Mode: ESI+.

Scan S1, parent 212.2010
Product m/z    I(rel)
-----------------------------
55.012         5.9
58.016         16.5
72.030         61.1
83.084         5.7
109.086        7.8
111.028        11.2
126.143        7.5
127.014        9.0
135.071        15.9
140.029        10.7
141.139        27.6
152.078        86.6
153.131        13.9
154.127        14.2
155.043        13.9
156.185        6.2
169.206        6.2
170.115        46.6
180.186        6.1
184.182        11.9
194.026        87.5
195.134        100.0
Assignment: Best ion formula, uncertain: C13H26NO+. Some main peaks are unassigned, so the spectrum may be mixed. It comes off at 4622 s.

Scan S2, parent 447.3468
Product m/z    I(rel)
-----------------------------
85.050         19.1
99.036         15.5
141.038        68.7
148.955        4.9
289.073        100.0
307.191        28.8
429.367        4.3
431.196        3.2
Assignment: Best ion formula, uncertain: C28H47O4+. Some main peaks are unassigned, so the spectrum may be mixed. It comes off at 4624 s.

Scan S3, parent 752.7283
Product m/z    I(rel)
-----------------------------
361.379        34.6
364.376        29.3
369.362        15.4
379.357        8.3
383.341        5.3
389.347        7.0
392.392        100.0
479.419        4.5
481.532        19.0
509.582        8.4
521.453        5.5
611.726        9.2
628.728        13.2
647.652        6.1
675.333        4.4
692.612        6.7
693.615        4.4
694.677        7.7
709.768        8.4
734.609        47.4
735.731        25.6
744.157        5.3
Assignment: Best ion formula, uncertain: C51H94NO2+. It comes off at 4563 s.

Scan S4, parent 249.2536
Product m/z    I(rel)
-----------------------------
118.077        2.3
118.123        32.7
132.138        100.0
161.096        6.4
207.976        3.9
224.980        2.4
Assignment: By mass alone: 132.138 C7H18NO+, 118.123 C6H16NO+. It comes off at 4632 s.

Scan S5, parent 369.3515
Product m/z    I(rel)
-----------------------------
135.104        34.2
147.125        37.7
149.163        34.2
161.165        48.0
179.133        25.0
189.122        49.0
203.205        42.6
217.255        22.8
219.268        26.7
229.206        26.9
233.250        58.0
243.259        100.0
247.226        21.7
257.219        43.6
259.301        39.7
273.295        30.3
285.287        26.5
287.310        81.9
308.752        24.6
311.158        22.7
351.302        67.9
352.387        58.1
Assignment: Ion formula C27H45+; adduct and structure open. A better scan would help confirm this. Some main peaks are unassigned, so the spectrum may be mixed. It comes off at 4610 s.

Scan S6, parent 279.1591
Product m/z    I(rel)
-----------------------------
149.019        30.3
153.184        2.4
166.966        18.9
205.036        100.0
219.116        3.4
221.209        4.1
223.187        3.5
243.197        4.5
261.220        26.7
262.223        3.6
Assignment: Ion formula C16H23O4+; adduct and structure open. A better scan would help confirm this. Some main peaks are unassigned, so the spectrum may be mixed. It comes off at 4620 s.

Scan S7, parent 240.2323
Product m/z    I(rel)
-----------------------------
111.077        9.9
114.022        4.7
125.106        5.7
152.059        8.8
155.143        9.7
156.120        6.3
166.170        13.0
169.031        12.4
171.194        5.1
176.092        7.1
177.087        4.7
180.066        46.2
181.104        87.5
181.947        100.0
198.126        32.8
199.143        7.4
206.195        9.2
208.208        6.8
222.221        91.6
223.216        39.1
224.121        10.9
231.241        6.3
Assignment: Likely formula C15H29NO ([M+H]+, ion C15H30NO+). Some main peaks are unassigned, so the spectrum may be mixed. It comes off at 4566 s.

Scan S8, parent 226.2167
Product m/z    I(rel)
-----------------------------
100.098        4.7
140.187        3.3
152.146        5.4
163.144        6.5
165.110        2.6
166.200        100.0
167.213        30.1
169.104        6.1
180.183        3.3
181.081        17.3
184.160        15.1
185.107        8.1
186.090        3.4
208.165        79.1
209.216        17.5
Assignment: Best ion formula, uncertain: C14H28NO+. A better scan would help confirm this. Some main peaks are unassigned, so the spectrum may be mixed. It comes off at 4619 s.

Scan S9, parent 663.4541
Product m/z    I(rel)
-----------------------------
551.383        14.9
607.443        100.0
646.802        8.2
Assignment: Ion formula C42H64O4P+; adduct and structure open. A better scan would help confirm this. Some main peaks are unassigned, so the spectrum may be mixed. It comes off at 4618 s.

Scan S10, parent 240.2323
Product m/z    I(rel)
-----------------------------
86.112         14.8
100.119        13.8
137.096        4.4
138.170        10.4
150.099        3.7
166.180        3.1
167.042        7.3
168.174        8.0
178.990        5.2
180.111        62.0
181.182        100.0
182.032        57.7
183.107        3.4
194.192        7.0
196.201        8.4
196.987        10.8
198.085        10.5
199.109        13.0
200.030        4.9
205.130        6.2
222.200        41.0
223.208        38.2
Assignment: Best ion formula, uncertain: C15H30NO+. Some main peaks are unassigned, so the spectrum may be mixed. It comes off at 4628 s.

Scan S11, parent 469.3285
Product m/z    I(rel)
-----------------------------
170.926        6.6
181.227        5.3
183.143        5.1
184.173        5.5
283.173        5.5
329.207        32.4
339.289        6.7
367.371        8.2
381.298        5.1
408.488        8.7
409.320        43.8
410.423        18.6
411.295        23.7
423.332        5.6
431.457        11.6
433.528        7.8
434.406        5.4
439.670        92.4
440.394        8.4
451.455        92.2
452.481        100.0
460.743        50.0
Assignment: Best ion formula, uncertain: C28H46NaO4+. A better scan would help confirm this. Some main peaks are unassigned, so the spectrum may be mixed. It comes off at 4609 s.

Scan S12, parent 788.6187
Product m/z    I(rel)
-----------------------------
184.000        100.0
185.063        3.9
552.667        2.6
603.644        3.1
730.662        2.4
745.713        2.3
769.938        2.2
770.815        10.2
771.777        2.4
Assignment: Best ion formula, uncertain: C44H87NO8P+. A better scan would help confirm this. Confidence 0.73. It comes off at 4568 s.
Fragment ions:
- 184.000: C3H7NO6P+

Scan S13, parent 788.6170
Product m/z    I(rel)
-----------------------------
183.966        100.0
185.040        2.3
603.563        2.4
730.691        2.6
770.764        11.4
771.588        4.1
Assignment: Best ion formula, uncertain: C44H87NO8P+. A better scan would help confirm this. It comes off at 4627 s.

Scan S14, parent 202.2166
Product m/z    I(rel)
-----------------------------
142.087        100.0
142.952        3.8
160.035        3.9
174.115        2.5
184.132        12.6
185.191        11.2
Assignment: Ion formula C12H28NO+; adduct and structure open. Some main peaks are unassigned, so the spectrum may be mixed. It comes off at 4616 s.

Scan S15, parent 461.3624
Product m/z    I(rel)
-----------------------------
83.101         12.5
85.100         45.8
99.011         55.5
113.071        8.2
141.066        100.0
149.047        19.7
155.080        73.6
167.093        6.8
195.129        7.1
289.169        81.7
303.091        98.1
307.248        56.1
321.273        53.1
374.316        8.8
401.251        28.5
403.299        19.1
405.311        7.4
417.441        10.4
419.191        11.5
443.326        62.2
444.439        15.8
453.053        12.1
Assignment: Best ion formula, uncertain: C29H49O4+. A better scan would help confirm this. Some main peaks are unassigned, so the spectrum may be mixed. It comes off at 4576 s.

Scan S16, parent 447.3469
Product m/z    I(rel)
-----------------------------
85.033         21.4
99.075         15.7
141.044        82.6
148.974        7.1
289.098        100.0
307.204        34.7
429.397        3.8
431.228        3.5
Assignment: Best ion formula, uncertain: C28H47O4+. A better scan would help confirm this. Some main peaks are unassigned, so the spectrum may be mixed. It comes off at 4562 s.

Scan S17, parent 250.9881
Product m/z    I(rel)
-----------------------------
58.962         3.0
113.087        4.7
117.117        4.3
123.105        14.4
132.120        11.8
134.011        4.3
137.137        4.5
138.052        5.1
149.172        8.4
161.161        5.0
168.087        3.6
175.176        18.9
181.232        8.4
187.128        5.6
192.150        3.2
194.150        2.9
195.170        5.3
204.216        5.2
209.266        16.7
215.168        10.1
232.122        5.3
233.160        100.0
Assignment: Likely inorganic or metal-containing ion. A better scan would help confirm this. Confidence 0.78. It comes off at 4601 s.

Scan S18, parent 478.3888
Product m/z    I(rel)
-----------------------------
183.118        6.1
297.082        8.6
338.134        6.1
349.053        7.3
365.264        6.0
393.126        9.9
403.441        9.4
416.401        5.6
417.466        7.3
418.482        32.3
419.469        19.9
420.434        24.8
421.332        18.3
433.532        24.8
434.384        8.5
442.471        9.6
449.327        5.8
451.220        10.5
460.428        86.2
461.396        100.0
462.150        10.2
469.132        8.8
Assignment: Best ion formula, uncertain: C29H52NO4+. Some main peaks are unassigned, so the spectrum may be mixed. It comes off at 4590 s.

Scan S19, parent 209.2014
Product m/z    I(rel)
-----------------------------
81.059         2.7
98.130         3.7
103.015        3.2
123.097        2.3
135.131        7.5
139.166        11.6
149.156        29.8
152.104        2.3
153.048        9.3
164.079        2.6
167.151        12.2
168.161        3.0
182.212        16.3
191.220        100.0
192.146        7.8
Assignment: Ion formula C13H25N2+; adduct and structure open. A better scan would help confirm this. Some main peaks are unassigned, so the spectrum may be mixed. It comes off at 4611 s.

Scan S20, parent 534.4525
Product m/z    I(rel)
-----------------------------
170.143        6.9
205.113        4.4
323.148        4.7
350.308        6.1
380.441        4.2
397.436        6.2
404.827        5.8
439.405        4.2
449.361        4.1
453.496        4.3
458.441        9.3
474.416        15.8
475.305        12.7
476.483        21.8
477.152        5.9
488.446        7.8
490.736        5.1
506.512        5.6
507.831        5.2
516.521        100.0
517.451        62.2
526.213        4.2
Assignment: Best ion formula, uncertain: C33H60NO4+. A better scan would help confirm this. It comes off at 4564 s.

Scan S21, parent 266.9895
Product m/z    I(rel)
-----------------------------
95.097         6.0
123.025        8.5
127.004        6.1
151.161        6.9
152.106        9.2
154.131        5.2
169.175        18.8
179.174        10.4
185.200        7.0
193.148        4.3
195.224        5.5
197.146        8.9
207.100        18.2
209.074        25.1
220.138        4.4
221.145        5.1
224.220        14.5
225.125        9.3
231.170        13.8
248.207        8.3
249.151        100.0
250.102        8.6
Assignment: Likely inorganic or metal-containing ion. A better scan would help confirm this. Confidence 0.78. It comes off at 4600 s.

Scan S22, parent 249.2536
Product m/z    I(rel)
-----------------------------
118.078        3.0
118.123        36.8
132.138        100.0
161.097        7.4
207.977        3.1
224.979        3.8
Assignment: By mass alone: 132.138 C7H18NO+, 118.123 C6H16NO+. It comes off at 4572 s.

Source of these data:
Organism or sample type: Homo sapiens
Instrument: LTQ Orbitrap Velos
Preparation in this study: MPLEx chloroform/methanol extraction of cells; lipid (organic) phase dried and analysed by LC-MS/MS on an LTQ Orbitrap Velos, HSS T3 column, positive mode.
Sample metadata: method: lipidomics LC-MS/MS, positive mode, HSS T3, LTQ Orbitrap Velos; material: primary lung fibroblasts; time: 24 h; treatment: mock infection (no virus)
Study: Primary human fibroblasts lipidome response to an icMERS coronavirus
